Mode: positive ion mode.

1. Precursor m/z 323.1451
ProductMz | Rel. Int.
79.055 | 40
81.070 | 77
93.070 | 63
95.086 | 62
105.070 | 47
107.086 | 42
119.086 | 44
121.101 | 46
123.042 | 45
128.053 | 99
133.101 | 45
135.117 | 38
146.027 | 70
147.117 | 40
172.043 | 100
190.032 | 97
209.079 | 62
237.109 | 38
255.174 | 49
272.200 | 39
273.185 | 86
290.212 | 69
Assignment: Small ions: 147.117 C11H15+, 135.117 C10H15+, 133.101 C10H13+, 121.101 C9H13+, 119.086 C9H11+, 107.086 C8H11+, 105.070 C8H9+, 95.086 C7H11+, 93.070 C7H9+, 81.070 C6H9+, 79.055 C6H7+. No formula scored well. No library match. Retention time: 581 s.

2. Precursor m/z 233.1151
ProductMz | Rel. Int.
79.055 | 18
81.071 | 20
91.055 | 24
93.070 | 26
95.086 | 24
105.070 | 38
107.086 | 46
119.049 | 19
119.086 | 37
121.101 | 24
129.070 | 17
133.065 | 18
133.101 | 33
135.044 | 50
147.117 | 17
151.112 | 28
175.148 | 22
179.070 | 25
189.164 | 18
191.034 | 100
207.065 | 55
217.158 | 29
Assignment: Ion C12H18NaO3+, likely [M+Na]+ of C12H18O3; structure open. This scan alone may not settle the call. Estimated probability 0.75. Retention time: 585 s.
Peaks:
m/z 151.112 C10H15O+ (loss of C2H3NaO2)
m/z 147.117 C11H15+ (loss of CH3NaO3)
m/z 135.044 C8H7O2+ (loss of C4H11NaO)
m/z 133.101 C10H13+ (loss of C2H5NaO3)
m/z 133.065 C9H9O+ (loss of C3H9NaO2)
m/z 129.070 C10H9+ (loss of C2H9NaO3)
m/z 121.101 C9H13+ (loss of C3H5NaO3)
m/z 119.086 C9H11+ (loss of C3H7NaO3)
m/z 119.049 C8H7O+ (loss of C4H11NaO2)
m/z 107.086 C8H11+ (loss of C4H7NaO3)
m/z 105.070 C8H9+ (loss of C4H9NaO3)
m/z 95.086 C7H11+ (loss of C5H7NaO3)
m/z 93.070 C7H9+ (loss of C5H9NaO3)
m/z 91.055 C7H7+ (loss of C5H11NaO3)
m/z 81.071 C6H9+ (loss of C6H9NaO3)
m/z 79.055 C6H7+ (loss of C6H11NaO3)

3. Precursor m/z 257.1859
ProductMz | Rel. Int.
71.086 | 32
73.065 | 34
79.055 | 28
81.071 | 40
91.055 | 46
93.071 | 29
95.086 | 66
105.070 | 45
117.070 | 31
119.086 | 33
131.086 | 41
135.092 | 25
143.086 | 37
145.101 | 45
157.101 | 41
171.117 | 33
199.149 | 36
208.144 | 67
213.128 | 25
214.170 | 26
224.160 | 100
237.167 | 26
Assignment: Ion C13H25N2O3+, likely [M+H]+ of C13H24N2O3; structure open. This scan alone may not settle the call. Estimated probability 0.89. Retention time: 591 s.
Peaks:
m/z 157.101 C12H13+ (loss of CH12N2O3)
m/z 145.101 C11H13+ (loss of C2H12N2O3)
m/z 143.086 C11H11+ (loss of C2H14N2O3)
m/z 135.092 C8H11N2+ (loss of C5H14O3)
m/z 131.086 C10H11+ (loss of C3H14N2O3)
m/z 119.086 C9H11+ (loss of C4H14N2O3)
m/z 117.070 C9H9+ (loss of C4H16N2O3)
m/z 105.070 C8H9+ (loss of C5H16N2O3)
m/z 95.086 C7H11+ (loss of C6H14N2O3)
m/z 93.071 C7H9+ (loss of C6H16N2O3)
m/z 91.055 C7H7+ (loss of C6H18N2O3)
m/z 81.071 C6H9+ (loss of C7H16N2O3)
m/z 79.055 C6H7+ (loss of C7H18N2O3)
m/z 73.065 C4H9O+ (loss of C9H16N2O2)
m/z 71.086 C5H11+ (loss of C8H14N2O3)

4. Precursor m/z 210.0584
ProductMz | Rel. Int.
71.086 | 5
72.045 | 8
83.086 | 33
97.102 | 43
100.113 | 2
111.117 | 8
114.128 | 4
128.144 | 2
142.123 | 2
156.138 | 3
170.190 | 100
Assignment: The ion is C10H12NO2S+. This scan alone may not settle the call. Much of the strong signal is not assigned to this ion. Retention time: 590 s.

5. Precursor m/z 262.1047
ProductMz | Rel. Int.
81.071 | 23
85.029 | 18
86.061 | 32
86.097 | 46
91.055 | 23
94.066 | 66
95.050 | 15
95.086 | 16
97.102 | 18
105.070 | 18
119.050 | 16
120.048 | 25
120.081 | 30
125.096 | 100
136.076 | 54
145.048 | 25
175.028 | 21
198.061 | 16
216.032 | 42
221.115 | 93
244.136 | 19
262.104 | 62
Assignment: Tentative composition C12H17NNaO4+. Another ion of the same compound would help confirm this. Estimated probability 0.65. Retention time: 595 s.
Peaks:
m/z 262.104 C12H17NNaO4+ precursor
m/z 145.048 C4H10NaO4+ (loss of C8H7N)
m/z 136.076 C8H10NO+ (loss of C4H7NaO3)
m/z 125.096 C8H13O+ (loss of C4H4NNaO3)
m/z 120.081 C8H10N+ (loss of C4H7NaO4)
m/z 119.050 C8H7O+ (loss of C4H10NNaO3)
m/z 105.070 C8H9+ (loss of C4H8NNaO4)
m/z 97.102 C7H13+ (loss of C5H4NNaO4)
m/z 95.086 C7H11+ (loss of C5H6NNaO4)
m/z 95.050 C6H7O+ (loss of C6H10NNaO3)
m/z 94.066 C6H8N+ (loss of C6H9NaO4)
m/z 91.055 C7H7+ (loss of C5H10NNaO4)
m/z 86.097 C5H12N+ (loss of C7H5NaO4)
m/z 86.061 C4H8NO+ (loss of C8H9NaO3)
m/z 85.029 C4H5O2+ (loss of C8H12NNaO2)
m/z 81.071 C6H9+ (loss of C6H8NNaO4)

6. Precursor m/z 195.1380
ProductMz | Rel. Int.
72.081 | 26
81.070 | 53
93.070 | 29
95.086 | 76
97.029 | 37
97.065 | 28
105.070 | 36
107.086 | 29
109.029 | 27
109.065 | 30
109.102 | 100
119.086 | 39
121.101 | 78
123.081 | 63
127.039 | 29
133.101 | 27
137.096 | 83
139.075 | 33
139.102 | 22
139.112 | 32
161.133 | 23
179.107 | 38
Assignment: Precursor loses C4H8 to 139.075. Small ions: 161.133 C12H17+, 139.112 C9H15O+, 137.096 C9H13O+, 133.101 C10H13+, 123.081 C8H11O+, 121.101 C9H13+, 119.086 C9H11+, 109.102 C8H13+, 109.065 C7H9O+, 109.029 C6H5O2+, 107.086 C8H11+, 105.070 C8H9+, 97.065 C6H9O+, 97.029 C5H5O2+, 95.086 C7H11+, 93.070 C7H9+, 81.070 C6H9+, 72.081 C4H10N+. No formula scored well. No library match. Retention time: 590 s.

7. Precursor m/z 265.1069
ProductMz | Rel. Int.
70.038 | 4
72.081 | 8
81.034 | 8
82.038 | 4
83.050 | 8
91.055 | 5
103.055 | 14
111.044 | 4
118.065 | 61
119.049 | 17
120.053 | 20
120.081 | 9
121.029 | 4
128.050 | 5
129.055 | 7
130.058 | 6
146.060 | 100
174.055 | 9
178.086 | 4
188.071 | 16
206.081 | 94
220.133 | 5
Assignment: Precursor loses C6H10O4 to 119.049, C6H10O5 to 103.055. Small ions: 146.060 C9H8NO+, 129.055 C6H9O3+, 120.081 C8H10N+, 118.065 C8H8N+, 103.055 C8H7+, 83.050 C5H7O+, 81.034 C5H5O+, 72.081 C4H10N+. No formula scored well. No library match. Retention time: 591 s.

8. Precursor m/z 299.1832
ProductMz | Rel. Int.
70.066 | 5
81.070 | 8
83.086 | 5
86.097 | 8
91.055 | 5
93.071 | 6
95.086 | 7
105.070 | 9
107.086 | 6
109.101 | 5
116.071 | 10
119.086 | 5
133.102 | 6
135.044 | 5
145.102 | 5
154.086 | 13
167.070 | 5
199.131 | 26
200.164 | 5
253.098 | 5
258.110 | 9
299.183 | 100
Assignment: Small ions: 145.102 C11H13+, 133.102 C10H13+, 119.086 C9H11+, 109.101 C8H13+, 107.086 C8H11+, 105.070 C8H9+, 95.086 C7H11+, 93.071 C7H9+, 91.055 C7H7+, 86.097 C5H12N+, 83.086 C6H11+, 81.070 C6H9+. Possible markers: 91.055 (benzyl or tropylium), 86.097 (leucine or isoleucine immonium). No formula scored well. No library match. Retention time: 584 s.

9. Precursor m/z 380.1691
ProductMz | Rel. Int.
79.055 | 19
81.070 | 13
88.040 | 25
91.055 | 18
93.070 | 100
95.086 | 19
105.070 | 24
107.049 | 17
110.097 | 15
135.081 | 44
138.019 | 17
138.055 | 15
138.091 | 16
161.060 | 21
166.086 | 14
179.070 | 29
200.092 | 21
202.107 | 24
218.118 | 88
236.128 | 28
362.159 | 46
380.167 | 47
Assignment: Ion C19H26NO7+, likely [M+H]+ of C19H25NO7; structure open. Estimated probability 0.79. Retention time: 582 s.
Peaks:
m/z 380.167 C19H26NO7+ precursor
m/z 236.128 C13H18NO3+ (loss of C6H8O4)
m/z 218.118 C13H16NO2+ (loss of C6H10O5)
m/z 202.107 C9H16NO4+ (loss of C10H10O3)
m/z 200.092 C9H14NO4+ (loss of C10H12O3)
m/z 179.070 C10H11O3+
m/z 166.086 C9H12NO2+
m/z 161.060 C10H9O2+
m/z 138.091 C8H12NO+
m/z 138.055 C7H8NO2+
m/z 138.019 C6H4NO3+
m/z 135.081 C9H11O+
m/z 110.097 C7H12N+
m/z 107.049 C7H7O+
m/z 105.070 C8H9+
m/z 95.086 C7H11+
m/z 93.070 C7H9+
m/z 91.055 C7H7+
m/z 88.040 C3H6NO2+
m/z 81.070 C6H9+
m/z 79.055 C6H7+

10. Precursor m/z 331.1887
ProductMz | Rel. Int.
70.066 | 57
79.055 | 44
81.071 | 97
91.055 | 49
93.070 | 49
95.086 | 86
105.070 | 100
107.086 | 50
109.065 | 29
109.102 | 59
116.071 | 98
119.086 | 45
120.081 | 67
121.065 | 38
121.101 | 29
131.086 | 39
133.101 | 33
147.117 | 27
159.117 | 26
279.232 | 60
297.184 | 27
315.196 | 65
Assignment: Small ions: 159.117 C12H15+, 147.117 C11H15+, 133.101 C10H13+, 131.086 C10H11+, 121.101 C9H13+, 121.065 C8H9O+, 120.081 C8H10N+, 119.086 C9H11+, 116.071 C5H10NO2+, 109.102 C8H13+, 109.065 C7H9O+, 107.086 C8H11+, 105.070 C8H9+, 95.086 C7H11+, 93.070 C7H9+, 91.055 C7H7+, 81.071 C6H9+, 79.055 C6H7+. Possible markers: 120.081 (phenylalanine immonium), 91.055 (benzyl or tropylium). No formula scored well. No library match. Retention time: 593 s.

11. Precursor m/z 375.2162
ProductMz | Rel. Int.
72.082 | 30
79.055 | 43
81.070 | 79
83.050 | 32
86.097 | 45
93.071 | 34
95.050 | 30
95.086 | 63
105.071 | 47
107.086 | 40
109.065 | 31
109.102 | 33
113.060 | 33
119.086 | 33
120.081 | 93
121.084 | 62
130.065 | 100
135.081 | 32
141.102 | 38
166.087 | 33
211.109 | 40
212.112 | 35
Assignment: Small ions: 166.087 C9H12NO2+, 141.102 C7H13N2O+, 135.081 C9H11O+, 130.065 C9H8N+, 120.081 C8H10N+, 119.086 C9H11+, 113.060 C6H9O2+, 109.102 C8H13+, 109.065 C7H9O+, 107.086 C8H11+, 105.071 C8H9+, 95.086 C7H11+, 95.050 C6H7O+, 93.071 C7H9+, 86.097 C5H12N+, 83.050 C5H7O+, 81.070 C6H9+, 79.055 C6H7+. Possible markers: 130.065 (indole methylene), 120.081 (phenylalanine immonium), 86.097 (leucine or isoleucine immonium). No formula scored well. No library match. Retention time: 586 s.

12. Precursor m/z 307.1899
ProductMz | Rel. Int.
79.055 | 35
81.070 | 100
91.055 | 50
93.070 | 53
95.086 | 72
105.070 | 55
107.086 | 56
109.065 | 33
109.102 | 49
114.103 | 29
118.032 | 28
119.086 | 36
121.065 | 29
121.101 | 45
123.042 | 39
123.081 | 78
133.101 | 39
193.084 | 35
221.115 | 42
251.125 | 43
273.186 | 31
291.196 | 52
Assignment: Small ions: 133.101 C10H13+, 123.081 C8H11O+, 121.101 C9H13+, 121.065 C8H9O+, 119.086 C9H11+, 114.103 C5H12N3+, 109.102 C8H13+, 109.065 C7H9O+, 107.086 C8H11+, 105.070 C8H9+, 95.086 C7H11+, 93.070 C7H9+, 91.055 C7H7+, 81.070 C6H9+, 79.055 C6H7+. Possible markers: 91.055 (benzyl or tropylium). No formula scored well. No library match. Retention time: 585 s.

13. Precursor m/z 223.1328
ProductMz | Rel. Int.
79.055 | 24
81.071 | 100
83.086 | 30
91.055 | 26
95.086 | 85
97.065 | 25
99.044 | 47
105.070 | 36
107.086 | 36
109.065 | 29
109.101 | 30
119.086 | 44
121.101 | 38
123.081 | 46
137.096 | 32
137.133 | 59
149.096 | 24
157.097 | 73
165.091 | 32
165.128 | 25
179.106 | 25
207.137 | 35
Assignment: Precursor loses C3H2O3 to 137.133. Small ions: 165.128 C11H17O+, 157.097 C7H13N2O2+, 149.096 C10H13O+, 137.133 C10H17+, 137.096 C9H13O+, 123.081 C8H11O+, 121.101 C9H13+, 119.086 C9H11+, 109.101 C8H13+, 109.065 C7H9O+, 107.086 C8H11+, 105.070 C8H9+, 99.044 C5H7O2+, 97.065 C6H9O+, 95.086 C7H11+, 91.055 C7H7+, 83.086 C6H11+, 81.071 C6H9+, 79.055 C6H7+. Possible markers: 91.055 (benzyl or tropylium). No formula scored well. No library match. Retention time: 581 s.

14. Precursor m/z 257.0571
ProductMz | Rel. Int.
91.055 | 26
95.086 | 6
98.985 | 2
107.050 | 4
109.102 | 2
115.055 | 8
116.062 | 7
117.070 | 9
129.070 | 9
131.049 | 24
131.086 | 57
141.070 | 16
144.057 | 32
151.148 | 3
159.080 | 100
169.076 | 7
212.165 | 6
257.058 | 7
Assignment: Tentative composition C11H14O5P+. Estimated probability 0.61. Retention time: 598 s.
Peaks:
m/z 257.058 C11H14O5P+ precursor
m/z 159.080 C11H11O+ (loss of H3PO4)
m/z 144.057 C10H8O+•
m/z 141.070 C11H9+ (loss of H5O5P)
m/z 131.086 C10H11+ (loss of CH3O5P)
m/z 131.049 C9H7O+ (loss of C2H7O4P)
m/z 129.070 C10H9+ (loss of CH5O5P)
m/z 117.070 C9H9+ (loss of C2H5O5P)
m/z 115.055 C9H7+ (loss of C2H7O5P)
m/z 95.086 C7H11+ (loss of C4H3O5P)
m/z 91.055 C7H7+ (loss of C4H7O5P)

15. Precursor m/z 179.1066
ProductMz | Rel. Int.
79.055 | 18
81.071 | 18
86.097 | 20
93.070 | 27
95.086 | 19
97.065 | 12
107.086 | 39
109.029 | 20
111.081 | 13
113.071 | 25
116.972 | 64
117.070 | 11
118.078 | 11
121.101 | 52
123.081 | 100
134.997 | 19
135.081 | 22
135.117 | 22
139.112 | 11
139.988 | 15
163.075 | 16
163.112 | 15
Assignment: Precursor loses CO2 to 135.117. Small ions: 163.112 C11H15O+, 139.112 C9H15O+, 135.117 C10H15+, 135.081 C9H11O+, 123.081 C8H11O+, 121.101 C9H13+, 117.070 C9H9+, 113.071 C5H9N2O+, 111.081 C7H11O+, 109.029 C6H5O2+, 107.086 C8H11+, 97.065 C6H9O+, 95.086 C7H11+, 93.070 C7H9+, 86.097 C5H12N+, 81.071 C6H9+, 79.055 C6H7+. Possible markers: 86.097 (leucine or isoleucine immonium). No formula scored well. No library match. Retention time: 587 s.

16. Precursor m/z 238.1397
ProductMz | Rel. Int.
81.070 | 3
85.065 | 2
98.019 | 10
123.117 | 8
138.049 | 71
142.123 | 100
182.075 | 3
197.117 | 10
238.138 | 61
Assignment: Small ions: 142.123 C8H16NO+, 123.117 C9H15+. No formula scored well. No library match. Retention time: 600 s.

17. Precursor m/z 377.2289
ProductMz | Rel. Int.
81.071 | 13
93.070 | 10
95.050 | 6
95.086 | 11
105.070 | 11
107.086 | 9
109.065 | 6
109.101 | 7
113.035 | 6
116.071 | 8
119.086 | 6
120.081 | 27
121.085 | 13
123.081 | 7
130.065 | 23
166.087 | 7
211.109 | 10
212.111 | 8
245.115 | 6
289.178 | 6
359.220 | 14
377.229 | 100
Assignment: Precursor loses H2O to 359.220. Ranked ion formulas (unconfirmed): C18H29N6O3+ (96% of fragment height); C17H33N2O7+ (81% of fragment height). The first would be C18H28N6O3 as [M+H]+. Under C18H29N6O3+: assigned ions: 359.220 C18H27N6O2+, 289.178 C14H21N6O+, 245.115 C11H13N6O+, 211.109 C10H15N2O3+, 166.087 C9H12NO2+, 130.065 C9H8N+, 123.081 C8H11O+, 120.081 C8H10N+, 119.086 C9H11+, 116.071 C5H10NO2+, 113.035 C4H5N2O2+, 109.101 C8H13+, 109.065 C7H9O+, 107.086 C8H11+, 105.070 C8H9+, 95.086 C7H11+, 95.050 C6H7O+, 93.070 C7H9+, 81.071 C6H9+. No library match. Retention time: 592 s.

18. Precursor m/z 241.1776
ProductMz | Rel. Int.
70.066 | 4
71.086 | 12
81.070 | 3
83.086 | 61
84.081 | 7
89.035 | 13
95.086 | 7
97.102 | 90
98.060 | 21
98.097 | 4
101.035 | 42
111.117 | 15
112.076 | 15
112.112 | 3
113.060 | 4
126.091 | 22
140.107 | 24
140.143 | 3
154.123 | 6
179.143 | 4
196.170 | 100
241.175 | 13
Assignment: Small ions: 71.086 C5H11+. No formula scored well. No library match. Retention time: 581 s.

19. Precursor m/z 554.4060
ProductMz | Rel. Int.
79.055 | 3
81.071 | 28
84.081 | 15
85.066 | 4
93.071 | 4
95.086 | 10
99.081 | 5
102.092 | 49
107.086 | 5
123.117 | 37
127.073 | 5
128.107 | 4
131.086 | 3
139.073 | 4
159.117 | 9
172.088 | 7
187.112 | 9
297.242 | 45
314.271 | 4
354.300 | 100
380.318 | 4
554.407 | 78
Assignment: Ranked ion formulas (unconfirmed): C31H56NO7+ (91% of fragment height). Under C31H56NO7+: assigned ions: 380.318 C23H42NO3+, 354.300 C21H40NO3+, 314.271 C18H36NO3+, 297.242 C18H33O3+, 187.112 C13H15O+, 159.117 C12H15+, 123.117 C9H15+, 107.086 C8H11+, 102.092 C5H12NO+, 99.081 C6H11O+, 95.086 C7H11+, 84.081 C5H10N+, 81.071 C6H9+. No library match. Retention time: 595 s.

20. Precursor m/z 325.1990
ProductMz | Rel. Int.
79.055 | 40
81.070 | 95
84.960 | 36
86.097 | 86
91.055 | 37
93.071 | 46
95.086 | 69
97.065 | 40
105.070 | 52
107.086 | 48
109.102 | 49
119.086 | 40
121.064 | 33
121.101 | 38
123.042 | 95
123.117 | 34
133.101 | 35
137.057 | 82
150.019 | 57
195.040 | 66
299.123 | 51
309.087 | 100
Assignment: Small ions: 133.101 C10H13+, 123.117 C9H15+, 121.101 C9H13+, 119.086 C9H11+, 109.102 C8H13+, 107.086 C8H11+, 105.070 C8H9+, 97.065 C6H9O+, 95.086 C7H11+, 93.071 C7H9+, 91.055 C7H7+, 86.097 C5H12N+, 81.070 C6H9+, 79.055 C6H7+. Possible markers: 91.055 (benzyl or tropylium), 86.097 (leucine or isoleucine immonium). No formula scored well. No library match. Retention time: 591 s.

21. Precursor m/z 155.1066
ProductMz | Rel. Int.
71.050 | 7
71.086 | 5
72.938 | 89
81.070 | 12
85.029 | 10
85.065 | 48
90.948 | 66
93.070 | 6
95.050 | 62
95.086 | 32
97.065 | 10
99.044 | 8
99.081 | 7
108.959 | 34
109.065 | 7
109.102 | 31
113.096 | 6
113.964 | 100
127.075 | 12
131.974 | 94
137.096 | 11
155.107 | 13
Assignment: Ion C9H15O2+, likely [M+H]+ of C9H14O2; structure open. Much of the strong signal is not assigned to this ion. Retention time: 597 s.

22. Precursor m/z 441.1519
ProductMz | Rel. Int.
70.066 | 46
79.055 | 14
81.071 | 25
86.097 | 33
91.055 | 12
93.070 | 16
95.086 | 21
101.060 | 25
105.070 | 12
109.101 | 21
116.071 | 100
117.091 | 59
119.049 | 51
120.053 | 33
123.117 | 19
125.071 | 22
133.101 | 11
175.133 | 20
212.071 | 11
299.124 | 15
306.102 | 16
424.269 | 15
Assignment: Small ions: 125.071 C6H9N2O+, 123.117 C9H15+, 117.091 C6H13O2+, 116.071 C5H10NO2+, 109.101 C8H13+, 105.070 C8H9+, 101.060 C5H9O2+, 95.086 C7H11+, 93.070 C7H9+, 91.055 C7H7+, 86.097 C5H12N+, 81.071 C6H9+, 79.055 C6H7+. Possible markers: 86.097 (leucine or isoleucine immonium). Ranked ion formulas (unconfirmed): C20H21N6O6+ (80% of fragment height). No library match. Retention time: 588 s.

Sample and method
Source given for the study: Streptomyces
Acquired on: Q Exactive
Extract: methanol
Study: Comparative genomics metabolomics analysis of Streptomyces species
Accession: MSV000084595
